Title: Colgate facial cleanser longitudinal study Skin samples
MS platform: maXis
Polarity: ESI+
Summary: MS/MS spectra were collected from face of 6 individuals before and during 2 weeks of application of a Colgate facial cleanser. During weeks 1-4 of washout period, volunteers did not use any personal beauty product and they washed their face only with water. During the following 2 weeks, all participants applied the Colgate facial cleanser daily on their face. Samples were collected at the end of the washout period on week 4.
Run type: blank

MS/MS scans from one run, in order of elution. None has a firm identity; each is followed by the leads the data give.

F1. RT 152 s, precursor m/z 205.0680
Main peaks, over 15%: [99.0047 [C2H4NaO3+]; 175.0230]
Other peaks, up to 15%: [177.0731; 146.9939; 139.0718; 163.1473]
Call: Ion formula probably C6H14NaO6+. (p = 0.65)

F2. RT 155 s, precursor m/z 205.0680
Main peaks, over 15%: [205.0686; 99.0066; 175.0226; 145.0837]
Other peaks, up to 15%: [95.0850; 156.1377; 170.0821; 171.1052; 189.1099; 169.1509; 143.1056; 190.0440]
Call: The ion is C6H14NaO6+. This ion alone may not settle the call.

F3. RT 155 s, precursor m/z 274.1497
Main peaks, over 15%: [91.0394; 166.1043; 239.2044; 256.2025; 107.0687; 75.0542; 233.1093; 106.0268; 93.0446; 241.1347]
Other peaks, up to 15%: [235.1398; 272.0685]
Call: Small ions: 91.0394 C3H7O3+, 75.0542 C2H7N2O+. Formula: undetermined. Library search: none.

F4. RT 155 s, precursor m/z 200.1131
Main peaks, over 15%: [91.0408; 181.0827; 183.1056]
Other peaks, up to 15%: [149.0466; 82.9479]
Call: The ion is C6H18NO6+. This scan alone may not settle the call. (p = 0.95)

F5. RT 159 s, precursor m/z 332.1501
Main peaks, over 15%: [149.0602 [C9H9O2+]; 150.0624]
Other peaks, up to 15%: [315.1228 [C18H19O5+ (NH3 lost)]; 219.1670; 317.3044; 225.0734; 294.0544; 297.2668; 263.1899; 270.1472 [C17H20NO2+ (CH2O3 lost)]; 237.0305]
Call: Ion formula probably C18H22NO5+. (p = 0.77).
Ranked candidates for C18H18O5 [M+NH4]+: Diethylene glycol dibenzoate, O=C(OCCOCCOC(=O)c1ccccc1)c1ccccc1 (26%) | something else (74%)

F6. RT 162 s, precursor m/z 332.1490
Main peaks, over 15%: [149.0592 [C9H9O2+]]
Other peaks, up to 15%: [105.0331 [C7H5O+]; 283.2377; 150.0599; 164.0270; 313.2086; 235.2110; 311.1837; 298.2807; 247.1321 [C15H19O3+ (C3H3NO2 lost)]; 265.2476]
Call: Ion formula probably C18H22NO5+. This scan alone may not settle the call. (p = 0.80)

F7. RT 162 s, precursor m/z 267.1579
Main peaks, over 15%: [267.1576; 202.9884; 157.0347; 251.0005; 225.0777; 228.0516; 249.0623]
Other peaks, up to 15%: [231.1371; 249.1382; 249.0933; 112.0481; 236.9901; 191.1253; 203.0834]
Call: The ion is C13H24NaO4+. This scan alone may not settle the call.

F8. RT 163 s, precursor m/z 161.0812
Main peaks, over 15%: [129.0557 [C6H9O3+ (CH4O lost)]; 101.0604 [C5H9O2+ (C2H4O2 lost)]; 161.0843]
Other peaks, up to 15%: [130.0575]
Call: C7H13O4+; most likely C7H12O4 as [M+H]+. No structure assigned. (p = 0.89)

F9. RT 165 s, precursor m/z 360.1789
Main peaks, over 15%: [163.0750 [C10H11O2+]; 307.1916]
Other peaks, up to 15%: [164.0771; 262.2051; 335.1913; 252.0926; 345.2963; 279.0959; 147.0805 [C10H11O+]; 298.1668]
Call: Ion formula probably C20H26NO5+. This ion alone may not settle the call. (p = 0.71)

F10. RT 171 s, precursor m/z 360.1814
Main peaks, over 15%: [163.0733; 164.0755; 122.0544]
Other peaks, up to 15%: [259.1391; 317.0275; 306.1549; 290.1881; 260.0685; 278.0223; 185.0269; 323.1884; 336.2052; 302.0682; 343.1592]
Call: Ion formula probably C20H26NO5+. This ion alone may not settle the call. Much of the strong signal is not assigned to this ion.

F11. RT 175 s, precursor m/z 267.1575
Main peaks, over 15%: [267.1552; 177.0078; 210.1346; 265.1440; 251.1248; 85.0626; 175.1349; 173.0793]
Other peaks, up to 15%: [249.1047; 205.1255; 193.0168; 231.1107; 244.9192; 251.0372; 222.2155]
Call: The ion is C13H24NaO4+. This scan alone may not settle the call.

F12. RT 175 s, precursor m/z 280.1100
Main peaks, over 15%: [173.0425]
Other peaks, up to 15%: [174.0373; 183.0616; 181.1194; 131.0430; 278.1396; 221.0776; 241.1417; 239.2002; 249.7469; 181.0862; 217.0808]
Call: Tentative formulas, best first: C13H18N3O2S+ (51% of fragment height). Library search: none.

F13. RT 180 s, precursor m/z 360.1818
Main peaks, over 15%: [163.0761 [C10H11O2+]]
Other peaks, up to 15%: [158.9606; 189.0788; 164.0762; 179.0319; 144.9866; 190.1297; 210.9265; 343.1438; 195.0212; 167.1400; 262.2128; 296.9603]
Call: Ion formula probably C20H26NO5+. This ion alone may not settle the call. (p = 0.61)

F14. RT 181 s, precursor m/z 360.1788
Main peaks, over 15%: [163.0743 [C10H11O2+]; 261.1045; 348.2144; 302.0980]
Other peaks, up to 15%: [97.0646 [C6H9O+]; 273.1125 [C16H17O4+ (C4H9NO lost)]; 355.2055; 218.0017; 304.8737; 289.9794; 358.0008; 174.0881; 195.1754; 335.2187; 317.2179; 296.8554]
Call: Ion formula probably C20H26NO5+. This ion alone may not settle the call. (p = 0.67)

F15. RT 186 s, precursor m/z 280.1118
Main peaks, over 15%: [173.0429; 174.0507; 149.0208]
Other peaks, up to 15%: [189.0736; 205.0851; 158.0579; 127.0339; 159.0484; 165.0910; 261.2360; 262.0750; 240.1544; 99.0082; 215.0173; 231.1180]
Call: Tentative formulas, best first: C13H18N3O2S+ (59% of fragment height). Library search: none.
